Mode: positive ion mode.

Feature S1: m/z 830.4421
704.7771	57
659.5771	55
645.4780	54
640.2654	56
626.7754	55
589.3026	59
565.0149	52
398.2029	66
327.1664	82
320.1618	117
299.1715	115
270.1451	199	C12H20N3O4+
263.1399	412	C14H19N2O3+
242.1502	91	C11H20N3O3+
239.9892	52
229.1562	69
228.0990	82
188.1033	179	C7H14N3O3+
171.0766	999	C7H11N2O3+
155.0819	347	C7H11N2O2+
143.0817	267	C6H11N2O2+
129.1025	76	C6H13N2O+
127.0871	491	C6H11N2O+
120.0807	54	C8H10N+
86.0970	654	C5H12N+
86.0607	322	C4H8NO+
72.0816	210	C4H10N+
70.0659	887	C4H8N+
C39H60N9O11+; most likely C39H59N9O11 as [M+H]+. No structure assigned. (p = 0.88). RT 339 s.

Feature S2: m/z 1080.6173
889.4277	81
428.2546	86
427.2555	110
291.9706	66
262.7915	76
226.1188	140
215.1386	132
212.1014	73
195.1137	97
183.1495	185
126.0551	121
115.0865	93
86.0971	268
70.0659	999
Tentative composition C49H83N12O15+. The selected precursor is its M+1 isotope peak. (p = 0.70). RT 338 s.

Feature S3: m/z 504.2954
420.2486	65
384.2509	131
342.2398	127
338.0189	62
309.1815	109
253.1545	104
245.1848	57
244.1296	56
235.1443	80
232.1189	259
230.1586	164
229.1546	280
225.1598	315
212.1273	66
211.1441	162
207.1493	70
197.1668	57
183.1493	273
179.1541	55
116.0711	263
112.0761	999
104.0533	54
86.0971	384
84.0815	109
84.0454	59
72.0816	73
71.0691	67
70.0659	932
By mass alone: 116.0711 C5H10NO2+, 112.0761 C6H10NO+, 86.0971 C5H12N+, 84.0815 C5H10N+. RT 339 s.

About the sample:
Sample origin: Bacteroides vulgatus
Mass spectrometer: Q Exactive
Extract: methanol-water 1:1
Time: 18 h
Method: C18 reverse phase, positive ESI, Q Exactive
Treatment: chemical mixture added
Strain: ATCC 8482
Dataset: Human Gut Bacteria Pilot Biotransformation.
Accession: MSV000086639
